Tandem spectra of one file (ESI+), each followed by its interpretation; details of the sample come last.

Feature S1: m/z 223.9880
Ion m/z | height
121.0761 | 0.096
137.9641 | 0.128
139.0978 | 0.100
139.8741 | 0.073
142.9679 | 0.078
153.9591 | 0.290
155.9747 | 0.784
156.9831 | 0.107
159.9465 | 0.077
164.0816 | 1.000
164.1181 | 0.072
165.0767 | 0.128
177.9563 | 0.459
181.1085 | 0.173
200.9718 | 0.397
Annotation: Reads as inorganic or metal-containing ion. Estimated probability 0.80. Eluted at 705 s.

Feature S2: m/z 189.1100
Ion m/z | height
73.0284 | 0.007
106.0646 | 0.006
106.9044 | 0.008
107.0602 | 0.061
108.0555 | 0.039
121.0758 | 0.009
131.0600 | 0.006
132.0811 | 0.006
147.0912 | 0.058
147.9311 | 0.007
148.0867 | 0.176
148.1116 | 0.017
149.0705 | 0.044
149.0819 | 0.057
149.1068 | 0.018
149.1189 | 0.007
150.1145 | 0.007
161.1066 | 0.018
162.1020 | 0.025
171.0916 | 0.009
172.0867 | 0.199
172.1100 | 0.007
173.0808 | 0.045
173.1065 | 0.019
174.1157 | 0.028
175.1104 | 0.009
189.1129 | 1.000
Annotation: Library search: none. Formula: undetermined. By mass alone: 108.0555 C5H6N3+, 107.0602 C6H7N2+. Eluted at 709 s.

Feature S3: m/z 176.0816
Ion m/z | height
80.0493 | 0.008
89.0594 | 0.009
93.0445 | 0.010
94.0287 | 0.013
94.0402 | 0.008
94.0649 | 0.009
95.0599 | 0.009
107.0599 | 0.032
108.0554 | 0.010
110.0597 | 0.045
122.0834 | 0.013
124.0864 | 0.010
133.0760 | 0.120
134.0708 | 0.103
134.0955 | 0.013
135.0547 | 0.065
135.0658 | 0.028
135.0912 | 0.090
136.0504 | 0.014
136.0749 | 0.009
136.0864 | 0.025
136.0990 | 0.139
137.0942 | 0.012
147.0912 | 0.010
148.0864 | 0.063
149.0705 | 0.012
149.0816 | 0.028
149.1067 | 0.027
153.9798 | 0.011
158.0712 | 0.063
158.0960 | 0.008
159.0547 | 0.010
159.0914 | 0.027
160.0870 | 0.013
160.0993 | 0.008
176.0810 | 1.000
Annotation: Ion formula C9H10N3O+; adduct and structure open. Estimated probability 0.99. Eluted at 705 s.
Peaks:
  176.0810: precursor
  159.0547: C9H7N2O+ loss of NH3
  158.0712: C9H8N3+ loss of H2O
  149.0705: C8H9N2O+ loss of HCN
  148.0864: C8H10N3+ loss of CO
  136.0749: C8H10NO+ loss of CN2
  136.0504: C6H6N3O+ loss of C3H4
  135.0547: C7H7N2O+ loss of C2H3N
  134.0708: C7H8N3+ loss of C2H2O
  133.0760: C8H9N2+ loss of HNCO
  110.0597: C6H8NO+ loss of C3H2N2
  108.0554: C5H6N3+ loss of C4H4O
  107.0599: C6H7N2+ loss of C3H3NO
  95.0599: C5H7N2+ loss of C4H3NO
  94.0649: C6H8N+ loss of C3H2N2O
  94.0402: C4H4N3+ loss of C5H6O
  94.0287: C5H4NO+ loss of C4H6N2
  93.0445: C5H5N2+ loss of C4H5NO
  80.0493: C5H6N+ loss of C4H4N2O

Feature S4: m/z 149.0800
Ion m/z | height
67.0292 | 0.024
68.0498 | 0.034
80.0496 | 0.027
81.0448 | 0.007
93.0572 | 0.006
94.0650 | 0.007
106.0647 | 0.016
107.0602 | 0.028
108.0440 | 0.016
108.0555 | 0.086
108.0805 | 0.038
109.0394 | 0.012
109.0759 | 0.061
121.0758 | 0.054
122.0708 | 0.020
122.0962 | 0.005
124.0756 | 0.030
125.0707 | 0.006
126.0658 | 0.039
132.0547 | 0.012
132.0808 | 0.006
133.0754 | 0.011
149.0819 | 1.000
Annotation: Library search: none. Formula: undetermined. By mass alone: 122.0708 C6H8N3+, 121.0758 C7H9N2+, 108.0555 C5H6N3+, 107.0602 C6H7N2+, 106.0647 C7H8N+, 81.0448 C4H5N2+, 80.0496 C5H6N+, 68.0498 C4H6N+, 67.0292 C3H3N2+. Eluted at 704 s.

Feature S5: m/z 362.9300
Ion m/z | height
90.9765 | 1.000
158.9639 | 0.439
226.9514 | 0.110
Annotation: Probably not a sample metabolite as such: salt cluster ion, C2H9O10SNa6+. Estimated probability 0.97. Eluted at 709 s.

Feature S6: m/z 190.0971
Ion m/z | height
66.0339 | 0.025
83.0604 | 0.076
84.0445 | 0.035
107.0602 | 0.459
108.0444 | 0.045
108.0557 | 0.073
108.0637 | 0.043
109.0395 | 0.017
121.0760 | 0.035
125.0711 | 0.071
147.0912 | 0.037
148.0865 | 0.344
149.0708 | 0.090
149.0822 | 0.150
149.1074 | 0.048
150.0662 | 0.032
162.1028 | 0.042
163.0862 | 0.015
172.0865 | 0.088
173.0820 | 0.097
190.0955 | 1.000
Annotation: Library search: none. Formula: undetermined. Losses from the precursor: H2O to 172.0865, C2H2O to 148.0865. By mass alone: 172.0865 C10H10N3+, 162.1028 C9H12N3+, 149.0822 C7H9N4+, 148.0865 C8H10N3+, 147.0912 C9H11N2+, 125.0711 C6H9N2O+, 121.0760 C7H9N2+, 108.0557 C5H6N3+, 108.0444 C6H6NO+, 107.0602 C6H7N2+, 84.0445 C4H6NO+, 83.0604 C4H7N2+, 66.0339 C4H4N+. Eluted at 705 s.

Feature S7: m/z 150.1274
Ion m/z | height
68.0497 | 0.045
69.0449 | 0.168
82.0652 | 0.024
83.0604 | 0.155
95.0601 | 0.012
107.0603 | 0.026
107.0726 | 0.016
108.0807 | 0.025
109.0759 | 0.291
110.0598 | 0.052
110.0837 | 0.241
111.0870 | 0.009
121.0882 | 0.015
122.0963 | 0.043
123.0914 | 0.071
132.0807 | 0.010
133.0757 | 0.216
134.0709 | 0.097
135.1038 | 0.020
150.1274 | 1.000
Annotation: Ion formula C10H16N+; adduct and structure open. Eluted at 708 s.

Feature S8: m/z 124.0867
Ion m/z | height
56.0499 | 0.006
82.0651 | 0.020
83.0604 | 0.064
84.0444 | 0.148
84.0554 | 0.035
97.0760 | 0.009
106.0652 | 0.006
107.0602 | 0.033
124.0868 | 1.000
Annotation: Ion formula C6H10N3+; adduct and structure open. Estimated probability 1.00. Eluted at 705 s.
Peaks:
  124.0868: precursor
  107.0602: C6H7N2+ loss of NH3
  97.0760: C5H9N2+ loss of HCN
  84.0554: C3H6N3+ loss of C3H4
  83.0604: C4H7N2+ loss of C2H3N
  82.0651: C5H8N+ loss of CH2N2
  56.0499: C3H6N+ loss of C3H4N2

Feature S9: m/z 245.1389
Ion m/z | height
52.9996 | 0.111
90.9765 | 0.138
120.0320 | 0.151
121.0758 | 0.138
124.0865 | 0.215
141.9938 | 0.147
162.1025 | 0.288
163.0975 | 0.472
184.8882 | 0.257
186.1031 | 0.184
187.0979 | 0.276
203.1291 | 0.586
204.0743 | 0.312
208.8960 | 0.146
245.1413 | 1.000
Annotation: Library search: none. Formula: undetermined. Losses from the precursor: C2H2O to 203.1291. By mass alone: 163.0975 C8H11N4+, 162.1025 C9H12N3+, 124.0865 C6H10N3+, 121.0758 C7H9N2+. Eluted at 707 s.

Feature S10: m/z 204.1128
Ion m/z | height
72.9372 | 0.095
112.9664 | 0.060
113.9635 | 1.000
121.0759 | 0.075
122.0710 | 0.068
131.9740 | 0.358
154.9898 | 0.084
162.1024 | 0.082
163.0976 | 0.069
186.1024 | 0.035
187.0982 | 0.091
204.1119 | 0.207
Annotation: Tentative composition C11H14N3O+. This spectrum alone may not be enough to confirm it. Some main peaks are unassigned, so the spectrum may be mixed. Eluted at 706 s.

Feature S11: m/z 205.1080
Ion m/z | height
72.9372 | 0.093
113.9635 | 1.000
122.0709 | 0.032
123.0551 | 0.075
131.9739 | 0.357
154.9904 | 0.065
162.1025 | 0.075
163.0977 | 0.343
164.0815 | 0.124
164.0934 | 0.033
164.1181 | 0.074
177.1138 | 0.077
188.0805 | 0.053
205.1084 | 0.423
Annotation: Ion formula C10H13N4O+; adduct and structure open. Another ion of the same compound would help confirm this. Some main peaks are unassigned, so the spectrum may be mixed. Eluted at 704 s.

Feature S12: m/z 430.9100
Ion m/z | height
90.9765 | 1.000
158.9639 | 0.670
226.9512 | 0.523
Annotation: Reads as inorganic or metal-containing ion. Estimated probability 0.80. Eluted at 709 s.

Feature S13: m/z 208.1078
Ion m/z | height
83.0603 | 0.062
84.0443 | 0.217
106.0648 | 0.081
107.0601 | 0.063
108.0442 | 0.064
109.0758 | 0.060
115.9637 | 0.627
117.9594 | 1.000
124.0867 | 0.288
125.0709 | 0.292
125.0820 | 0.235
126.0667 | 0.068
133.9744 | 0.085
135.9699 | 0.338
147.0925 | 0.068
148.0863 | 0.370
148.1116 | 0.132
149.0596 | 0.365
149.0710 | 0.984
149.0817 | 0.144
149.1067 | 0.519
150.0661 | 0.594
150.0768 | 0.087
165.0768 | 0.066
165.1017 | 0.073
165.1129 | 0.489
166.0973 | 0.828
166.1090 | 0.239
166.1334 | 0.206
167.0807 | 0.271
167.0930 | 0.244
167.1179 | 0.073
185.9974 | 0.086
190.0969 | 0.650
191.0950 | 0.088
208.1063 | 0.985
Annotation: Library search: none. Formula: undetermined. Losses from the precursor: H2O to 190.0969, C2H2O to 166.0973, C2H4O2 to 148.0863. By mass alone: 167.0930 C7H11N4O+, 166.1090 C7H12N5+, 166.0973 C8H12N3O+, 165.1017 C9H13N2O+, 149.1067 C9H13N2+, 149.0817 C7H9N4+, 148.0863 C8H10N3+, 125.0709 C6H9N2O+, 124.0867 C6H10N3+, 109.0758 C6H9N2+, 108.0442 C6H6NO+, 107.0601 C6H7N2+, 106.0648 C7H8N+, 84.0443 C4H6NO+, 83.0603 C4H7N2+. Commonly read as 84.0443 (glutamate or glutamine fragment), though other structures fit. Eluted at 706 s.

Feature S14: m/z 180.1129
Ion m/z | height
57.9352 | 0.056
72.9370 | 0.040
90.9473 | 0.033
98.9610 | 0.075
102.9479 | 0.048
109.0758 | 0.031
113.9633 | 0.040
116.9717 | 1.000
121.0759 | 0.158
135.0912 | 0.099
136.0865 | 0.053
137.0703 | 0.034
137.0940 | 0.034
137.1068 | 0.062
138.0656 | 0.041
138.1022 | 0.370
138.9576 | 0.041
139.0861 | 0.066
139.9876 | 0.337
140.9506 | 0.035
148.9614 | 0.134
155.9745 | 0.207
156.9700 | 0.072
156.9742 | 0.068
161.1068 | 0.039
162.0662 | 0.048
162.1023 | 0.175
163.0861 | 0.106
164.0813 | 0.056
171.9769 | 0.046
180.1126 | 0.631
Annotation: Tentative composition C9H14N3O+. Eluted at 706 s.

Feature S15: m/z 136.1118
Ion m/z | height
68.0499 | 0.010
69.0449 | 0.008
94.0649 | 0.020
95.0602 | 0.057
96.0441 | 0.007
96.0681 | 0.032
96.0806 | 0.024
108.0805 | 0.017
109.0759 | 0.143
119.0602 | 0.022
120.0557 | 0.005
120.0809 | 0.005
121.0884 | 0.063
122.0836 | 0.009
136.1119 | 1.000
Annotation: Ion formula C9H14N+; adduct and structure open. Eluted at 707 s.

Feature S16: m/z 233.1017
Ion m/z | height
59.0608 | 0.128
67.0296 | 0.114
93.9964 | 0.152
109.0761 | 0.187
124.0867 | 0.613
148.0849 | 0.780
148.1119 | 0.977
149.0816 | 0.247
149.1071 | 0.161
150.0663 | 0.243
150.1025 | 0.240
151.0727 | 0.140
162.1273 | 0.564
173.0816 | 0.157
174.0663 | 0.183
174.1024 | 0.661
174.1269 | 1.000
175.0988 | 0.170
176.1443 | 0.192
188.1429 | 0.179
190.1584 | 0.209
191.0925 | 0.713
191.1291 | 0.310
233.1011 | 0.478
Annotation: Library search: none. Formula: undetermined. Losses from the precursor: C2H4O2 to 173.0816. By mass alone: 174.1024 C10H12N3+, 173.0816 C9H9N4+, 162.1273 C11H16N+, 150.1025 C8H12N3+, 149.1071 C9H13N2+, 149.0816 C7H9N4+, 124.0867 C6H10N3+, 109.0761 C6H9N2+, 59.0608 C2H7N2+. Eluted at 707 s.

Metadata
Species: Rattus
Mass spectrometer: Q Exactive
Preparation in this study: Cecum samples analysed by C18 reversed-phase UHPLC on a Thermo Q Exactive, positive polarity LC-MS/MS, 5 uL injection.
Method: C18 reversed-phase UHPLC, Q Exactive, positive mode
Material: cecum
Study: SEED - Rat Cecum
Accession: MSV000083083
